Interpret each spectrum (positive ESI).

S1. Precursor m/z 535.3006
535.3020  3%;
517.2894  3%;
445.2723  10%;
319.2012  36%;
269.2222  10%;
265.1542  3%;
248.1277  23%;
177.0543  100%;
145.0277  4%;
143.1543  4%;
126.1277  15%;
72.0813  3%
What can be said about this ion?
C28H43N2O8+; most likely C28H42N2O8 as [M+H]+. No structure assigned. Confidence 0.74. RT = 6.8 min.
Annotated peaks: 126.1277 C8H16N+ | 177.0543 C10H9O3+ | 248.1277 C14H18NO3+ | 269.2222 C15H29N2O2+ | 319.2012 C18H27N2O3+ | 535.3020 precursor

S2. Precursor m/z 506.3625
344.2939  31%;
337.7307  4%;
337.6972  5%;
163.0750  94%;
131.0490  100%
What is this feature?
Tentative composition C33H48NO3+. Another ion of the same compound would help confirm this. Confidence 0.59. RT = 6.8 min.
Annotated peaks: 131.0490 C9H7O+ | 163.0750 C10H11O2+ | 344.2939 C23H38NO+

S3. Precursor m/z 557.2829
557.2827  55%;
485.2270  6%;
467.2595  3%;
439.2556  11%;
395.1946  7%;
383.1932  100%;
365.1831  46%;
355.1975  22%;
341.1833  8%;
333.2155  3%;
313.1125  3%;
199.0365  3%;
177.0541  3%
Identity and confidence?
Tentative composition C28H42N2NaO8+. Another ion of the same compound would help confirm this. Confidence 0.72. RT = 6.8 min.
Annotated peaks: 341.1833 C18H26N2NaO3+ | 365.1831 C20H26N2NaO3+ | 383.1932 C20H28N2NaO4+ | 395.1946 C21H28N2NaO4+ | 439.2556 C24H36N2NaO4+ | 557.2827 precursor

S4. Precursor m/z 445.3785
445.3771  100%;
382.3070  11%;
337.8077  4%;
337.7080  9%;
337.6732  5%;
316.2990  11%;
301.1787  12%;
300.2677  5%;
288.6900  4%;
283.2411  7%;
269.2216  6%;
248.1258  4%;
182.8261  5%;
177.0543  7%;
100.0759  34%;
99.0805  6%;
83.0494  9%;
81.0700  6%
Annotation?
Tentative composition C28H49N2O2+. Confidence 0.51. RT = 6.8 min.
Annotated peaks: 81.0700 C6H9+ | 83.0494 C5H7O+ | 99.0805 C6H11O+ | 100.0759 C5H10NO+ | 269.2216 C15H29N2O2+ | 283.2411 C21H31+ | 300.2677 C21H34N+ | 316.2990 C22H38N+ | 445.3771 precursor
Possible structures for C28H48N2O2 [M+H]+ (probability): CC(C)=CC(=O)NC1CC2CCC3C(CCC4(C)C3CCC4C(C)N(C)C)C2(C)CC1O, p=0.16 | CC=C(C)C(=O)NC1CC2CCC3C(CCC4(C)C3CCC4C(C)N(C)C)C2(C)CC1O, p=0.04 | not listed, p=0.80

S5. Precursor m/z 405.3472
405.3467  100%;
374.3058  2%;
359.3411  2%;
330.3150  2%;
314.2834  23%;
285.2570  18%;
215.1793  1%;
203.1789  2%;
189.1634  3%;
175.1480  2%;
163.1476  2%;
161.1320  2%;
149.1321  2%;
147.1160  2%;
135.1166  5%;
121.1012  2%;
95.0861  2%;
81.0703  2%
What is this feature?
C25H45N2O2+; most likely C25H44N2O2 as [M+H]+. No structure assigned. Confidence 0.87. RT = 6.8 min.
Annotated peaks: 81.0703 C6H9+ | 95.0861 C7H11+ | 121.1012 C9H13+ | 135.1166 C10H15+ | 147.1160 C11H15+ | 149.1321 C11H17+ | 161.1320 C12H17+ | 163.1476 C12H19+ | 175.1480 C13H19+ | 189.1634 C14H21+ | 203.1789 C15H23+ | 215.1793 C16H23+ | 285.2570 C21H33+ | 314.2834 C22H36N+ (loss of C3H9NO2) | 330.3150 C23H40N+ (loss of C2H5NO2) | 359.3411 C24H43N2+ (loss of CH2O2) | 374.3058 C24H40NO2+ (loss of CH5N) | 405.3467 precursor

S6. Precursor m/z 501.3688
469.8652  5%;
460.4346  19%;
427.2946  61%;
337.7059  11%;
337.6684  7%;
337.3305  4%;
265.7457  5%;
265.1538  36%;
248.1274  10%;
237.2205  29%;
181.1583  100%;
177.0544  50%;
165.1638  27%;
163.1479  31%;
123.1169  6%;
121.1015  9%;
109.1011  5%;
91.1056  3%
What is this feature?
Low-mass fragments fit 165.1638 C12H21+, 163.1479 C12H19+, 123.1169 C9H15+, 121.1015 C9H13+. Candidate ion formulas, none certain: C30H49N2O4+, score 0.28. RT = 6.8 min

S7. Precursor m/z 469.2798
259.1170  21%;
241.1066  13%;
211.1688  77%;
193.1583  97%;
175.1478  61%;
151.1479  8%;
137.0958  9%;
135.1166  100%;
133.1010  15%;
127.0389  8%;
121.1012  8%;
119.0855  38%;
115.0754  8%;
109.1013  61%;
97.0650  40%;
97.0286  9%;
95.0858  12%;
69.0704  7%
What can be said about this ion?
Low-mass fragments fit 151.1479 C11H19+, 137.0958 C9H13O+, 135.1166 C10H15+, 133.1010 C10H13+, 127.0389 C6H7O3+, 121.1012 C9H13+, 119.0855 C9H11+, 115.0754 C6H11O2+, 109.1013 C8H13+, 97.0650 C6H9O+, 97.0286 C5H5O2+, 95.0858 C7H11+. Candidate ion formulas, none certain: C25H41O8+, score 0.45. RT = 6.8 min

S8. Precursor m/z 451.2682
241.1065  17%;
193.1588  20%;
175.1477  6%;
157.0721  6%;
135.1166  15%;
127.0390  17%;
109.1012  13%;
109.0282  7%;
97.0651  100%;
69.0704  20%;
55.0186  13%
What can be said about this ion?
Tentative composition C25H39O7+. Confidence 0.51. RT = 6.9 min.
Annotated peaks: 55.0186 C3H3O+ | 69.0704 C5H9+ | 97.0651 C6H9O+ | 109.0282 C6H5O2+ | 109.1012 C8H13+ | 127.0390 C6H7O3+ | 135.1166 C10H15+ | 175.1477 C13H19+ | 193.1588 C13H21O+ | 241.1065 C12H17O5+
Possible structures for C25H38O7 [M+H]+ (probability): testosterone glucoside, CC12CCC(=O)C=C1CCC1C2CCC2(C)C(OC3OC(CO)C(O)C(O)C3O)CCC12, p=0.10 | not listed, p=0.90

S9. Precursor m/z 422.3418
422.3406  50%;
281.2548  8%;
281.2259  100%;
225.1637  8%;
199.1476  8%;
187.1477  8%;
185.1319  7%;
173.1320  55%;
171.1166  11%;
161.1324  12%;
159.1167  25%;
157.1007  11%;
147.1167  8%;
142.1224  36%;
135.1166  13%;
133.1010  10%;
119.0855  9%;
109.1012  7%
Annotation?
Candidate ion formulas, none certain: C29H44NO+, score 0.74. The first would be C29H43NO as [M+H]+. If C29H44NO+: fragments: 281.2259 C21H29+, 225.1637 C17H21+, 199.1476 C15H19+, 187.1477 C14H19+, 185.1319 C14H17+, 173.1320 C13H17+, 171.1166 C13H15+, 161.1324 C12H17+, 159.1167 C12H15+, 157.1007 C12H13+, 147.1167 C11H15+, 142.1224 C8H16NO+, 135.1166 C10H15+, 133.1010 C10H13+, 119.0855 C9H11+, 109.1012 C8H13+. RT = 6.9 min

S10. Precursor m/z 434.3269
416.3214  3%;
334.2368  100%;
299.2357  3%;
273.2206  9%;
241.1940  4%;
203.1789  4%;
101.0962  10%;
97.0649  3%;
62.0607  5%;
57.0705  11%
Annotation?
Low-mass fragments fit 101.0962 C6H13O+. Candidate ion formulas, none certain: C26H44NO4+, score 0.44. RT = 6.9 min

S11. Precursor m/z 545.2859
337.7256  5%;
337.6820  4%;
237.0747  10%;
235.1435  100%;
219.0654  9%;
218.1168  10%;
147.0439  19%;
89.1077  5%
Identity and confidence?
Unassigned. RT = 7.0 min

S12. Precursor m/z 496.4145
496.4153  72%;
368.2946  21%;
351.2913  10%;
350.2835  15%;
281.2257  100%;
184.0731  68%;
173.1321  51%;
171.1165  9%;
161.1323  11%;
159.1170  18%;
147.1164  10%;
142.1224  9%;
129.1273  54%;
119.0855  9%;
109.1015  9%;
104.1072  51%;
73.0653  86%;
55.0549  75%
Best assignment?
Low-mass fragments fit 173.1321 C13H17+, 171.1165 C13H15+, 161.1323 C12H17+, 159.1170 C12H15+, 147.1164 C11H15+, 142.1224 C8H16NO+, 129.1273 C8H17O+, 119.0855 C9H11+, 109.1015 C8H13+, 104.1072 C5H14NO+. Possible markers: 104.1072 (choline). RT = 7.0 min

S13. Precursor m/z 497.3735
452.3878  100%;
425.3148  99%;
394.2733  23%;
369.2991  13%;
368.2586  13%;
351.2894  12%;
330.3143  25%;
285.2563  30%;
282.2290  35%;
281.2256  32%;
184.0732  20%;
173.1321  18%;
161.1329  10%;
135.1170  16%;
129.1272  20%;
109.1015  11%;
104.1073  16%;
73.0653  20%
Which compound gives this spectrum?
Low-mass fragments fit 173.1321 C13H17+, 135.1170 C10H15+, 129.1272 C8H17O+, 109.1015 C8H13+, 104.1073 C5H14NO+. Possible markers: 104.1073 (choline). RT = 7.0 min

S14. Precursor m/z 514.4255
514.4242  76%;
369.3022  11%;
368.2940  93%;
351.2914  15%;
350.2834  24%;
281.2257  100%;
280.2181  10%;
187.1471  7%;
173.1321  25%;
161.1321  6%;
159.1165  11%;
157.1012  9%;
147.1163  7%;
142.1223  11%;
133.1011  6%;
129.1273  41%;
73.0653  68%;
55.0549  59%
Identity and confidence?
Low-mass fragments fit 173.1321 C13H17+, 161.1321 C12H17+, 159.1165 C12H15+, 157.1012 C12H13+, 142.1223 C8H16NO+, 133.1011 C10H13+, 129.1273 C8H17O+. RT = 7.0 min

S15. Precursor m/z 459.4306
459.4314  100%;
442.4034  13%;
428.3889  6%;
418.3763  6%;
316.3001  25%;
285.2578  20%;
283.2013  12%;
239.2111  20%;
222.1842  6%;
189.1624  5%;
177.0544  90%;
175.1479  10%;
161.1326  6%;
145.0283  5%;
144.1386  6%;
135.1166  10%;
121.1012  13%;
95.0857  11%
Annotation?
Neutral losses: NH3 to 442.4034. Low-mass fragments fit 161.1326 C12H17+, 144.1386 C8H18NO+, 135.1166 C10H15+, 121.1012 C9H13+, 95.0857 C7H11+. RT = 7.1 min

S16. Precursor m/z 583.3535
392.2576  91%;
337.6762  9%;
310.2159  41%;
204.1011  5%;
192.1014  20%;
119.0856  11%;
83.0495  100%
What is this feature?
Low-mass fragments fit 119.0856 C9H11+, 83.0495 C5H7O+. RT = 7.1 min

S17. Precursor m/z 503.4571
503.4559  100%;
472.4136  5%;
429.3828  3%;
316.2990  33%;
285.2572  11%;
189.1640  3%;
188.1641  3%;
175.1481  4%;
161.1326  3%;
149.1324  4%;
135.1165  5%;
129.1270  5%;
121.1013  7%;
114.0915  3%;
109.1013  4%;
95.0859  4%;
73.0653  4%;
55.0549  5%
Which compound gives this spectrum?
Low-mass fragments fit 161.1326 C12H17+, 149.1324 C11H17+, 135.1165 C10H15+, 129.1270 C8H17O+, 121.1013 C9H13+, 114.0915 C6H12NO+, 109.1013 C8H13+, 95.0859 C7H11+. Candidate ion formulas, none certain: C32H59N2O2+, score 0.40. RT = 7.2 min

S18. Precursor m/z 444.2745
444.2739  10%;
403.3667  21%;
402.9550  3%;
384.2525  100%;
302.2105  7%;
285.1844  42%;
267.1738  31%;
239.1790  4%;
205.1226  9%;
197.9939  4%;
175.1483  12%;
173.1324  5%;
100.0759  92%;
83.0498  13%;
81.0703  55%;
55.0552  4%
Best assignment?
Candidate ion formulas, none certain: C26H38NO5+, score 0.61. If C26H38NO5+: fragments: 384.2525 C24H34NO3+, 302.2105 C19H28NO2+, 285.1844 C19H25O2+, 267.1738 C19H23O+, 205.1226 C13H17O2+, 175.1483 C13H19+, 173.1324 C13H17+, 100.0759 C5H10NO+, 83.0498 C5H7O+, 81.0703 C6H9+, 55.0552 C4H7+. RT = 7.2 min

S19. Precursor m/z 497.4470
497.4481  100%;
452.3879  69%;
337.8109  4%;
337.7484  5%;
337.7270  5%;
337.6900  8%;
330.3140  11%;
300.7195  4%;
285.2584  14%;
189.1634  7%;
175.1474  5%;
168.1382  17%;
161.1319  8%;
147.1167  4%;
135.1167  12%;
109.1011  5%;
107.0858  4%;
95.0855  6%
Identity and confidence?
Low-mass fragments fit 168.1382 C10H18NO+, 147.1167 C11H15+, 135.1167 C10H15+, 109.1011 C8H13+, 107.0858 C8H11+, 95.0855 C7H11+. Candidate ion formulas, none certain: C33H57N2O+, score 0.13. RT = 7.2 min

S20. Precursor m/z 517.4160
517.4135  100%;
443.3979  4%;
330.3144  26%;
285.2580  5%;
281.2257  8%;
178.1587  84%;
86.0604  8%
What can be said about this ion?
Low-mass fragments fit 86.0604 C4H8NO+. Candidate ion formulas, none certain: C35H53N2O+, score 0.19. RT = 7.2 min

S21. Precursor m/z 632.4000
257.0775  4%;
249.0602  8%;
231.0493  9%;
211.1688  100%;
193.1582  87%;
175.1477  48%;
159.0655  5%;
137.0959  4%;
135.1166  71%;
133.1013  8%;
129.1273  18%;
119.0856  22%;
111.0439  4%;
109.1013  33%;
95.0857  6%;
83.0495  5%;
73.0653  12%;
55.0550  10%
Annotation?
Candidate ion formulas, none certain: C32H58NO11+, score 0.68. If C32H58NO11+: main product ions: 249.0602 C9H13O8+, 231.0493 C9H11O7+, 211.1688 C13H23O2+, 193.1582 C13H21O+, 175.1477 C13H19+, 159.0655 C7H11O4+, 137.0959 C9H13O+, 135.1166 C10H15+, 133.1013 C10H13+, 129.1273 C8H17O+, 119.0856 C9H11+, 111.0439 C6H7O2+, 109.1013 C8H13+, 95.0857 C7H11+, 83.0495 C5H7O+, 73.0653 C4H9O+, 55.0550 C4H7+. RT = 7.3 min

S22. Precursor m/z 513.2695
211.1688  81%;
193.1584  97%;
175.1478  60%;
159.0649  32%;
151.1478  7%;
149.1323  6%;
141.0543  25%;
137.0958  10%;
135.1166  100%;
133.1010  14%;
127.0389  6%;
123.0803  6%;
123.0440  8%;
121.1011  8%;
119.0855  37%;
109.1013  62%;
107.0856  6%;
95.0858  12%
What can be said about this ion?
Candidate ion formulas, none certain: C26H41O10+, score 0.54. If C26H41O10+: main product ions: 211.1688 C13H23O2+, 193.1584 C13H21O+, 175.1478 C13H19+, 159.0649 C7H11O4+, 151.1478 C11H19+, 149.1323 C11H17+, 141.0543 C7H9O3+, 137.0958 C9H13O+, 135.1166 C10H15+, 133.1010 C10H13+, 127.0389 C6H7O3+, 123.0803 C8H11O+, 123.0440 C7H7O2+, 121.1011 C9H13+, 119.0855 C9H11+, 109.1013 C8H13+, 107.0856 C8H11+, 95.0858 C7H11+. RT = 7.3 min

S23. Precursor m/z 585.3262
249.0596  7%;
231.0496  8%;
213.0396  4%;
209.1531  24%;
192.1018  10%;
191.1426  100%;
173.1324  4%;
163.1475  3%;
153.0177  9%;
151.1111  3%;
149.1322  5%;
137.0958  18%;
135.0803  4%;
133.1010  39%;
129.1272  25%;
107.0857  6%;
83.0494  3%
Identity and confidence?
Low-mass fragments fit 137.0958 C9H13O+, 133.1010 C10H13+, 129.1272 C8H17O+, 107.0857 C8H11+. RT = 7.3 min

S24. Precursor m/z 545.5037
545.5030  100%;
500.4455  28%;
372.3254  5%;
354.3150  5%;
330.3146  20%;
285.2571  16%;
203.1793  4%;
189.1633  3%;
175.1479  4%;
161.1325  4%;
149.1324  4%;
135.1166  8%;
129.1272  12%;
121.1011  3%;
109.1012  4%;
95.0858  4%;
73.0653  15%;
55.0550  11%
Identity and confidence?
Neutral losses: C2H7N to 500.4455. Candidate ion formulas, none certain: C35H65N2O2+, score 0.51. The first would be C35H64N2O2 as [M+H]+. If C35H65N2O2+: fragment formulas: 500.4455 C33H58NO2+, 372.3254 C25H42NO+, 330.3146 C23H40N+, 285.2571 C21H33+, 203.1793 C15H23+, 189.1633 C14H21+, 175.1479 C13H19+, 161.1325 C12H17+, 149.1324 C11H17+, 135.1166 C10H15+, 129.1272 C8H17O+, 121.1011 C9H13+, 109.1012 C8H13+, 95.0858 C7H11+, 73.0653 C4H9O+, 55.0550 C4H7+. RT = 7.3 min

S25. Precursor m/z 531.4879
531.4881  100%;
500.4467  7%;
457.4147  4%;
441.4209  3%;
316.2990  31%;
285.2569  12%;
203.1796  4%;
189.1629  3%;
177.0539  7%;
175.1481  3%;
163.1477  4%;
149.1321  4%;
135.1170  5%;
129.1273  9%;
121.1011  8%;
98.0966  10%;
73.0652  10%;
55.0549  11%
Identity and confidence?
Tentative composition C34H63N2O2+. Confidence 0.51. RT = 7.3 min.
Annotated peaks: 55.0549 C4H7+ | 73.0652 C4H9O+ | 98.0966 C6H12N+ | 121.1011 C9H13+ | 129.1273 C8H17O+ | 135.1170 C10H15+ | 149.1321 C11H17+ | 163.1477 C12H19+ | 175.1481 C13H19+ | 189.1629 C14H21+ | 203.1796 C15H23+ | 285.2569 C21H33+ | 316.2990 C22H38N+ | 441.4209 C30H53N2+ (loss of C4H10O2) | 457.4147 C30H53N2O+ (loss of C4H10O) | 500.4467 C33H58NO2+ (loss of CH5N) | 531.4881 precursor

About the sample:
Source: Sarcococca ruscifolia
Mass spectrometer: Orbitrap Fusion
Setting: botanical garden, adult live plants
Material: stem
Data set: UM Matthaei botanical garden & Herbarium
Keywords: Plant peptides
Accession: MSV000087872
